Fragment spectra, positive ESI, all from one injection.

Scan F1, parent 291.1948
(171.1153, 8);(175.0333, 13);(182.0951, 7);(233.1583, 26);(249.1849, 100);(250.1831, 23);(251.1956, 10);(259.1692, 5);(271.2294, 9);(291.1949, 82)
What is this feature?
Neutral losses: C2H2O to 249.1849. Ranked ion formulas (unconfirmed): C18H27O3+ (47% of fragment height). The first would be C18H26O3 as [M+H]+. If C18H27O3+: fragments: 259.1692 C17H23O2+, 249.1849 C16H25O2+, 171.1153 C13H15+. RT 5.7 min.

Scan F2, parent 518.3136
(234.0373, 13);(311.2456, 15);(375.2922, 11) <C21H43O3S+ (C3H6NNaO4 lost)>;(394.1076, 15);(434.1844, 10);(438.0040, 7);(438.3568, 100) <C24H49NNaO4+ (SO3 lost)>;(439.3357, 8) <C24H48NaO5+ (HNO2S lost)>;(439.3655, 9);(440.3499, 9);(446.1219, 5)
Annotation?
Likely formula C24H49NO7S ([M+Na]+, ion C24H49NNaO7S+). A better scan would help confirm this. (p = 0.77). RT 6.9 min.
Structure candidates for C24H49NO7S [M+Na]+, most likely first: CCCCCCCCCCCCCCCCCC(=O)OCCN(CCO)CCOS(=O)(=O)O (in silico) 0.15; something else 0.85

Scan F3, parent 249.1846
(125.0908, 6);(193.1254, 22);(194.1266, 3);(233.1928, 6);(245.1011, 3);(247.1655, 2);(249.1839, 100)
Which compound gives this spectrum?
Ion formula probably C16H25O2+. A better scan would help confirm this. RT 5.9 min.

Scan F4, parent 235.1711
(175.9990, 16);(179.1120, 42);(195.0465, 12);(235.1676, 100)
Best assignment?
Ion formula probably C15H23O2+. A better scan would help confirm this. RT 5.9 min.

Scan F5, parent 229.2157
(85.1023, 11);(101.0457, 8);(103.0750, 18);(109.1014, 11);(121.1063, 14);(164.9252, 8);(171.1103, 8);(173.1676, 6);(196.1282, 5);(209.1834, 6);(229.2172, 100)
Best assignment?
Likely formula C14H28O2 ([M+H]+, ion C14H29O2+). RT 7.0 min.

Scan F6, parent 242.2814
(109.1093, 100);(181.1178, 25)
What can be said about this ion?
Ion formula probably C16H36N+. A better scan would help confirm this. RT 6.0 min.

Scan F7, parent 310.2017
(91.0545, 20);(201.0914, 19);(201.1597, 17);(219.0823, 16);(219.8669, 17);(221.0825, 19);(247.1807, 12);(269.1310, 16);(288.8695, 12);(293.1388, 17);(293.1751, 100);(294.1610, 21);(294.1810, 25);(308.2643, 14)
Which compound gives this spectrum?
Neutral losses: NH3 to 293.1751. Ranked ion formulas (unconfirmed): C17H28NO4+ (30% of fragment height). RT 6.1 min.

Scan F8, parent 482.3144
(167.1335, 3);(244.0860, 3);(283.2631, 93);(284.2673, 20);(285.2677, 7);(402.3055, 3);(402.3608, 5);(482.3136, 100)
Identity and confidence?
Ranked ion formulas (unconfirmed): C23H50NO5P2+ (70% of fragment height); C23H48NO7S+ (70% of fragment height). RT 6.3 min.

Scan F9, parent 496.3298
(132.1039, 15);(133.0924, 7);(150.1167, 7);(212.0561, 23);(230.0691, 100) <C6H16NO6S+>;(231.2646, 3);(311.2925, 26) <C20H39O2+ (C4H11NO5S lost)>;(312.2964, 14);(327.0602, 9);(416.3808, 12);(419.3336, 4) <C23H47O6+ (CH3NOS lost)>;(437.2023, 4);(496.3343, 52) <precursor>
Which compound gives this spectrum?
Likely formula C24H49NO7S ([M+H]+, ion C24H50NO7S+). A better scan would help confirm this. (p = 0.86). RT 6.9 min.
Structure candidates for C24H49NO7S [M+H]+, most likely first: CCCCCCCCCCCCCCCCCC(=O)OCCN(CCO)CCOS(=O)(=O)O (in silico) 0.17; something else 0.83

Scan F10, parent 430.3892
(311.2956, 100) <C20H39O2+ (C5H13NO2 lost)>;(312.3004, 19);(313.2960, 3);(430.3888, 90) <precursor>
Identity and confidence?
Tentatively bis(2-hydroxyethyl)-methyl-(2-octadecanoyloxyethyl)azanium, CCCCCCCCCCCCCCCCCC(=O)OCC[N+](C)(CCO)CCO or a related isomer (C25H52NO4, [M]+). (p = 0.62). RT 7.0 min.
Structure candidates, most likely first: bis(2-hydroxyethyl)-methyl-(2-octadecanoyloxyethyl)azanium, CCCCCCCCCCCCCCCCCC(=O)OCC[N+](C)(CCO)CCO as [M]+ 0.62; 2-(2-prop-2-enoxyethoxy)ethyl octadecanoate, C=CCOCCOCCOC(=O)CCCCCCCCCCCCCCCCC as [M+NH4]+ 0.04; 2-[2-[2-(methylamino)ethoxy]ethoxy]ethyl octadecanoate, CCCCCCCCCCCCCCCCCC(=O)OCCOCCOCCNC as [M+H]+ 0.03; something else 0.31

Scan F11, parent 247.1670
(124.0643, 8);(124.0865, 100) <C6H10N3+ (C6H9N3 lost)>;(247.1671, 19) <precursor>
Annotation?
Ion formula probably C12H19N6+. A better scan would help confirm this. (p = 0.85). RT 6.7 min.

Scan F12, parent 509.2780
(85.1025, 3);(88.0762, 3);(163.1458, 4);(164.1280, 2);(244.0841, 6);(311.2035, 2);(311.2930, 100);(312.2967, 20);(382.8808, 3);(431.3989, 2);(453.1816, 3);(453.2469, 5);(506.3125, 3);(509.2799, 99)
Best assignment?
Ion formula probably C29H43NaO4P+. This ion alone may not settle the call. RT 6.9 min.

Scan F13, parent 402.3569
(283.2624, 68) <C18H35O2+ (C5H13NO2 lost)>;(284.2669, 20);(402.3573, 100) <precursor>
What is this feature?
[M]+ of C23H48NO4; probably 2-hexadecanoyloxyethyl-bis(2-hydroxyethyl)-methylazanium, CCCCCCCCCCCCCCCC(=O)OCC[N+](C)(CCO)CCO or a near isomer. (p = 0.70). RT 6.2 min.
Structure candidates, most likely first: 2-hexadecanoyloxyethyl-bis(2-hydroxyethyl)-methylazanium, CCCCCCCCCCCCCCCC(=O)OCC[N+](C)(CCO)CCO as [M]+ 0.70; 2-[2-[2-(methylamino)ethoxy]ethoxy]ethyl hexadecanoate, CCCCCCCCCCCCCCCC(=O)OCCOCCOCCNC as [M+H]+ 0.03; something else 0.27

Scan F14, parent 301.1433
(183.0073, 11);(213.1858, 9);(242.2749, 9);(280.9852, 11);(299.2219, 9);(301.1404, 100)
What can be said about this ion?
Ion formula probably C16H22NaO4+. A better scan would help confirm this. RT 6.3 min.

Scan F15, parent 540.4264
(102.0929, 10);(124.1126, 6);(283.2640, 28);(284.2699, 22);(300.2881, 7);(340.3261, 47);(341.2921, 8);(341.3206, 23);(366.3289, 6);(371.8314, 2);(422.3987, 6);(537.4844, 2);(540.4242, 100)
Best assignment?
Ion formula probably C31H58NO6+. A better scan would help confirm this. RT 6.8 min.

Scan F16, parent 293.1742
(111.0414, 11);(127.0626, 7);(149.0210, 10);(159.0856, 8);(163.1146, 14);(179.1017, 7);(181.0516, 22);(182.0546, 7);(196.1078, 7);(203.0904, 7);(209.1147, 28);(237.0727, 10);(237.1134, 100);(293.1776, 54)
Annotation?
Neutral losses: C4H8 to 237.1134. Ranked ion formulas (unconfirmed): C17H25O4+ (47% of fragment height). RT 6.1 min.

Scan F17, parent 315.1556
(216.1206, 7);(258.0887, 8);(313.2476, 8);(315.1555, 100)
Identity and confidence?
Ion formula probably C17H24NaO4+. This ion alone may not settle the call. RT 6.1 min.

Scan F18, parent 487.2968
(263.0131, 2);(263.0477, 39);(264.0518, 6);(319.1111, 49) <C17H20O4P+ (C12H24 lost)>;(320.1138, 4);(375.1705, 97) <C21H28O4P+ (C8H16 lost)>;(376.1772, 17);(377.1800, 3);(431.1585, 2);(431.2346, 80) <C25H36O4P+ (C4H8 lost)>;(432.2365, 20);(433.2408, 4);(487.2970, 100) <precursor>
Identity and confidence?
Tentatively CC(C)(C)c1cc2c(c(C(C)(C)C)c1)OP(=O)(O)Oc1c(cc(C(C)(C)C)cc1C(C)(C)C)C2 (C29H43O4P, [M+H]+). Likely class: Organic phosphoric acids and derivatives. (p = 0.56). RT 6.8 min.
Structure candidates for C29H43O4P [M+H]+, most likely first: CC(C)(C)c1cc2c(c(C(C)(C)C)c1)OP(=O)(O)Oc1c(cc(C(C)(C)C)cc1C(C)(C)C)C2 0.56; COP1(=O)Oc2c(cc(C(C)(C)C)cc2C(C)(C)C)-c2cc(C(C)(C)C)cc(C(C)(C)C)c2O1 0.03; CC(C)(C)c1cc(C(C)(C)C)c2cc1Cc1cc(c(C(C)(C)C)cc1C(C)(C)C)OP(=O)(O)O2 0.03; something else 0.38

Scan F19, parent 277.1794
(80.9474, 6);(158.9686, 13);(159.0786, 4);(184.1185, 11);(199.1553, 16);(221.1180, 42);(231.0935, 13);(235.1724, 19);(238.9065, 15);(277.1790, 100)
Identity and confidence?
Ion formula probably C17H25O3+. A better scan would help confirm this. RT 6.1 min.

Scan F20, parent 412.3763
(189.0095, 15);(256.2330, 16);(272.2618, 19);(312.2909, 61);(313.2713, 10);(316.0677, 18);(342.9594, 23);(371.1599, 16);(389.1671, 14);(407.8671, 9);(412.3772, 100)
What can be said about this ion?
Composition C25H50NO3+; not identified further. A better scan would help confirm this. RT 6.0 min.

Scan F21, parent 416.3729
(107.9725, 9);(270.0144, 7);(277.1053, 9);(297.1412, 8);(297.2092, 9);(297.2750, 85) <C19H37O2+ (C5H13NO2 lost)>;(298.2860, 17);(300.2106, 2);(303.1684, 6);(414.1760, 9);(414.2951, 7);(416.3725, 100) <precursor>
Identity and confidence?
Ion formula probably C24H50NO4+. A better scan would help confirm this. (p = 0.67). RT 6.6 min.

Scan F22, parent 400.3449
(80.9491, 6);(239.1324, 5);(283.2621, 79) <C18H35O2+ (C5H11NO2 lost)>;(283.9260, 2);(284.2620, 9);(285.2791, 5) <C18H37O2+ (C5H9NO2 lost)>;(323.1775, 6);(367.2308, 4);(398.0788, 6);(400.3450, 100) <precursor>
Which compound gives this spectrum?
Composition C23H46NO4+; not identified further. A better scan would help confirm this. (p = 0.90). RT 6.4 min.

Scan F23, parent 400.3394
(101.0241, 6) <C4H5O3+>;(153.0329, 9);(177.1105, 6);(266.9268, 7);(268.9119, 8);(283.2148, 10);(283.2625, 77) <C18H35O2+ (C5H11NO2 lost)>;(284.2773, 9);(285.2467, 9);(285.2766, 10) <C18H37O2+ (C5H9NO2 lost)>;(350.3136, 7);(364.7745, 6);(381.3067, 6);(400.3424, 100) <precursor>
Which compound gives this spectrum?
Ion formula probably C23H46NO4+. (p = 0.63). RT 6.4 min.

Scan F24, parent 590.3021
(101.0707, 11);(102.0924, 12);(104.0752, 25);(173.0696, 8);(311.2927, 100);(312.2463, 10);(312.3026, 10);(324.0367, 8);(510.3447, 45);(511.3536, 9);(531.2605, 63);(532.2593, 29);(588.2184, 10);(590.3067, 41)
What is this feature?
By mass alone: 102.0924 C5H12NO+, 101.0707 C4H9N2O+. RT 6.8 min.

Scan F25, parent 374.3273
(255.1926, 4);(255.2303, 100) <C16H31O2+ (C5H13NO2 lost)>;(256.2327, 17);(261.1060, 5);(277.1980, 2);(339.1878, 3);(351.4219, 4);(371.1688, 2);(372.1440, 4);(372.1895, 3);(374.3231, 94) <precursor>
Best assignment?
Ion formula probably C21H44NO4+. A better scan would help confirm this. (p = 0.69). RT 5.6 min.

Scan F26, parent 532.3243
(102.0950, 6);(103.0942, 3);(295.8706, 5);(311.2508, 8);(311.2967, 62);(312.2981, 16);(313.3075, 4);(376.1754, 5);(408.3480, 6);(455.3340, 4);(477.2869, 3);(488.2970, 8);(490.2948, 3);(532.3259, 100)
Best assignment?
Ranked ion formulas (unconfirmed): C30H46NO7+ (68% of fragment height). RT 6.9 min.

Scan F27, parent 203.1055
(82.0276, 24);(125.1324, 5);(161.0964, 100) <C11H13O+ (C2H2O lost)>;(162.1014, 45)
Annotation?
Ion formula probably C13H15O2+. (p = 0.64). RT 6.1 min.
Structure candidates for C13H14O2 [M+H]+, most likely first: CC(=O)c1ccc2c(c1)C=CC(C)(C)O2 0.37; octadecanoyl-[ACP], C=C(C)C1Cc2cc(C(C)=O)ccc2O1 0.05; CC(=O)OC=CC1C=CC2C=CC=CC21 0.04; something else 0.54

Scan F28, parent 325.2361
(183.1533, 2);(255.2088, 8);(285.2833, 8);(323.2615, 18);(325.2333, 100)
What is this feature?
Composition C17H34NaO4+; not identified further. This ion alone may not settle the call. RT 6.5 min.

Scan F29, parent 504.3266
(213.2303, 18);(263.0482, 35);(311.0341, 8);(319.1072, 51) <C17H20O4P+ (C12H27N lost)>;(337.1087, 8);(375.1739, 75) <C21H28O4P+ (C8H19N lost)>;(376.1806, 23);(431.2352, 9) <C25H36O4P+ (C4H11N lost)>;(431.2658, 16) <C26H40O3P+ (C3H7NO lost)>;(443.0270, 11);(487.2982, 100) <C29H44O4P+ (NH3 lost)>;(488.2975, 38);(489.3066, 9);(504.3292, 17)
What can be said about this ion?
Ion formula probably C29H47NO4P+. (p = 0.57). RT 6.8 min.
Structure candidates for C29H43O4P [M+NH4]+, most likely first: CC(C)(C)c1cc2c(c(C(C)(C)C)c1)OP(=O)(O)Oc1c(cc(C(C)(C)C)cc1C(C)(C)C)C2 0.47; something else 0.53

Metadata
Sample origin: Staphylococcus aureus
MS platform: maXis
Extract: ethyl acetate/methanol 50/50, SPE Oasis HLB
Material: bacterial isolate extract
Clinical group: atopic dermatitis
Study: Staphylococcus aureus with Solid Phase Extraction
